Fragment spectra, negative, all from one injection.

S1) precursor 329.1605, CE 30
329.1617 (609, C16H25O7- (precursor)), 311.2237 (323), 87.0086 (343, C3H3O3-), 79.8862 (186), 59.0137 (999, C2H3O2-)
Call: Tentative composition C16H25O7-. The spectrum may be mixed. RT 15.0 min.

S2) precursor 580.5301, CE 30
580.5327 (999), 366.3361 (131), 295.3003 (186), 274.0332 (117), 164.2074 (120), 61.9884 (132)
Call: Tentative composition C36H70NO4-. RT 15.0 min.

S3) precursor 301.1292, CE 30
241.1079 (171, C12H17O5-), 171.9666 (156), 99.0455 (175, C5H7O2-), 71.0134 (172, C3H3O2-), 59.0138 (999, C2H3O2-), 57.0345 (319, C3H5O-)
Call: Tentative composition C14H21O7-. The spectrum may be mixed. RT 15.0 min.

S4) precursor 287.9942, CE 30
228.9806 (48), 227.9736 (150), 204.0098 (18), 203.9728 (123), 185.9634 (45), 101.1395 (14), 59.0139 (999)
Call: Losses from the precursor: C2H4O2 to 227.9736. Formula candidates: C8H8N3O5P2- (score 0.59, explains 86%). If right, neutral C8H9N3O5P2, [M-H]-. If C8H8N3O5P2-: main product ions: 227.9736 C6H4N3O3P2-, 203.9728 C4H4N3O3P2-, 59.0139 C2H3O2-. RT 15.1 min.

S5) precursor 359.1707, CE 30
326.7626 (123), 218.1391 (137), 97.0651 (138, C6H9O-), 87.0089 (258, C3H3O3-), 59.0139 (999, C2H3O2-)
Call: Tentative composition C17H27O8-. RT 15.0 min.

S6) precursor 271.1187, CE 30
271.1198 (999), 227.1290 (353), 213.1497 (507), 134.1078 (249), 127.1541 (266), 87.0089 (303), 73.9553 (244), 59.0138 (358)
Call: The ion is C13H19O6-. This scan alone may not settle the call. RT 15.1 min.

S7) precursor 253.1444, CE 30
209.1553 (999, C13H21O2-), 121.8996 (153)
Call: Ion C14H21O4-, likely [M-H]- of C14H22O4; structure open. This scan alone may not settle the call. The spectrum may be mixed. RT 15.1 min.
Chance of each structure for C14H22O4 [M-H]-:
  C=C1C(=O)OC(CCCCCCCC)C1C(=O)O: 0.23
  4-methyl-2-octyl-5-oxo-2H-furan-3-carboxylic acid, CCCCCCCCC1OC(=O)C(C)=C1C(=O)O: 0.05
  something else: 0.72

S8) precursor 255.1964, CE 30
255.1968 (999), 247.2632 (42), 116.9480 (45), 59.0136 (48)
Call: The ion is C15H27O3-. The spectrum may be mixed. RT 15.0 min.

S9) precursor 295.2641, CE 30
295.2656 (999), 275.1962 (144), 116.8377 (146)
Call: Tentative composition C19H35O2-. This scan alone may not settle the call. The spectrum may be mixed. RT 15.0 min.

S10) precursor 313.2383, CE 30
313.2396 (618, C18H33O4- (precursor)), 221.7689 (160), 211.0699 (182), 91.0222 (488), 87.0089 (279, C3H3O3-), 59.0138 (999, C2H3O2-)
Call: Tentative composition C18H33O4-. The spectrum may be mixed. RT 15.1 min.

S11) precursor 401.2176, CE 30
307.6732 (213), 246.2583 (210), 135.8759 (209), 59.0140 (999, C2H3O2-)
Call: Tentative composition C20H33O8-. The spectrum may be mixed. RT 15.1 min.

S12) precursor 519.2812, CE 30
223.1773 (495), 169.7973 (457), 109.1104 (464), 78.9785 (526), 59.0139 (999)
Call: Tentative composition C25H43O11-. Another ion of the same compound would help confirm this. Some main peaks are unassigned, so the spectrum may be mixed. RT 15.0 min.

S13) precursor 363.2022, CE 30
298.9333 (332), 240.1400 (253), 97.0662 (226, C6H9O-), 94.8615 (204), 59.0139 (999, C2H3O2-), 57.0346 (254, C3H5O-)
Call: Tentative composition C17H31O8-. RT 15.1 min.

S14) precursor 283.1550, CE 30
283.1572 (837, C15H23O5- (precursor)), 239.2007 (930), 83.0502 (999, C5H7O-)
Call: The ion is C15H23O5-. This scan alone may not settle the call. The spectrum may be mixed. RT 15.1 min.

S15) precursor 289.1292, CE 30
289.1276 (100, C13H21O7- (precursor)), 228.9740 (68), 116.0481 (69), 113.0605 (94, C6H9O2-), 87.0089 (66, C3H3O3-), 60.0173 (122), 59.0138 (999, C2H3O2-), 57.0348 (75, C3H5O-)
Call: Tentative composition C13H21O7-. The spectrum may be mixed. RT 15.0 min.

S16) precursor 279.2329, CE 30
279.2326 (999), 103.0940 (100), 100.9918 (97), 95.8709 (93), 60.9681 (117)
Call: The ion is C18H31O2-. Possibly formed in the source. RT 15.0 min.

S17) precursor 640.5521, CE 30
581.5360 (80), 580.5313 (999, C36H70NO4-), 562.5128 (57), 547.5180 (48), 373.2658 (38), 173.0254 (105), 94.9977 (54, CH3O5-)
Call: A weak lead: Cer 36:1;O3, C36H71NO4, [M+CH3COO]-. This scan alone may not settle the call. RT 15.0 min.

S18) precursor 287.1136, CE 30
287.1142 (111, C13H19O7- (precursor)), 231.8047 (44), 227.9745 (135), 203.9735 (126), 199.0096 (33), 185.9637 (43), 126.8540 (35), 113.0611 (48, C6H9O2-), 99.0456 (74, C5H7O2-), 87.0090 (39), 69.9822 (43), 59.0138 (999, C2H3O2-)
Call: Tentative composition C13H19O7-. The spectrum may be mixed. RT 15.1 min.

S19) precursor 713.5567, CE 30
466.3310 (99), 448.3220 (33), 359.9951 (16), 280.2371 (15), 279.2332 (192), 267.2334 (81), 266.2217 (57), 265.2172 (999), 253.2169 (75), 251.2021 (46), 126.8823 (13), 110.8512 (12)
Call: Formula candidates: C41H77O9- (score 0.88, explains 74%). If right, neutral C41H78O9, [M-H]-. If C41H77O9-: fragments: 279.2332 C18H31O2-, 267.2334 C17H31O2-, 265.2172 C17H29O2-, 253.2169 C16H29O2-, 251.2021 C16H27O2-. RT 15.0 min.

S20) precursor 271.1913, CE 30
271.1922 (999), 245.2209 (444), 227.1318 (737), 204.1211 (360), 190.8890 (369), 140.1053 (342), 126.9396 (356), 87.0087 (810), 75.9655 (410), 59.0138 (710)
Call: Tentative composition C15H27O4-. The spectrum may be mixed. RT 15.0 min.

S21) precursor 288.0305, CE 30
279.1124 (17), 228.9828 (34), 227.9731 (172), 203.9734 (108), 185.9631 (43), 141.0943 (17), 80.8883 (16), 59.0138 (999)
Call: Formula candidates: C11H12Cl2N3O2- (score 0.35, explains 85%). The spectrum may be mixed. RT 15.0 min.

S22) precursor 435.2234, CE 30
424.4586 (291), 97.0657 (338, C6H9O-), 95.0515 (298), 59.0139 (999, C2H3O2-), 57.0346 (440, C3H5O-)
Call: The ion is C20H35O10-. This scan alone may not settle the call. RT 15.0 min.

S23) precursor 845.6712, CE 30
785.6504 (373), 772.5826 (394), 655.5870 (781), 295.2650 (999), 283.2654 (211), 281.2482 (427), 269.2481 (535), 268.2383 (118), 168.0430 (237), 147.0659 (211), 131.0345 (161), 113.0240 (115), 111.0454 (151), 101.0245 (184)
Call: Losses from the precursor: C2H4O2 to 785.6504. RT 15.0 min.

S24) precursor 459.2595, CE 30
119.0253 (140), 113.0608 (208, C6H9O2-), 59.0138 (999, C2H3O2-)
Call: Tentative composition C23H39O9-. The spectrum may be mixed. RT 15.0 min.

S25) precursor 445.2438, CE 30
445.2429 (242, C22H37O9- (precursor)), 216.0704 (184), 113.0609 (297, C6H9O2-), 59.0138 (999, C2H3O2-)
Call: Tentative composition C22H37O9-. This scan alone may not settle the call. The spectrum may be mixed. RT 15.1 min.

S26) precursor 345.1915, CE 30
253.1103 (146), 114.0635 (137), 87.0087 (261, C3H3O3-), 59.0139 (999, C2H3O2-)
Call: Tentative composition C17H29O7-. The spectrum may be mixed. RT 15.1 min.

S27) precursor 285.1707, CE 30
285.1728 (251, C15H25O5- (precursor)), 267.1958 (321), 116.8578 (228), 87.0086 (449, C3H3O3-), 59.0140 (999, C2H3O2-)
Call: Tentative composition C15H25O5-. The spectrum may be mixed. RT 15.0 min.

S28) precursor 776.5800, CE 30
512.3361 (91, C24H51NO8P-), 303.2344 (295), 282.2543 (58), 281.2850 (63, C19H37O-), 281.2488 (999, C18H33O2-), 127.1443 (53)
Call: Ion C42H83NO9P-, likely [M-H]- of C42H84NO9P; structure open. Class: Glycerophospholipids. RT 15.1 min.

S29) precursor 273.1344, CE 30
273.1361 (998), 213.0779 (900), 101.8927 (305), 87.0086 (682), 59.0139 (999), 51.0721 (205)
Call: No confident match or formula. RT 15.1 min.

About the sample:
Source: Caenorhabditis elegans
Acquired on: Thermo Orbitrap ID-X Tribrid
Sample metadata: method: negative mode lipidomics, C18; time: day 1 adult; medium: NGM plates with OP50, 51 mM NaCl; material: whole worms (day 1 adults); genotype: wild type; sample source: C.Elegans tissue
Project: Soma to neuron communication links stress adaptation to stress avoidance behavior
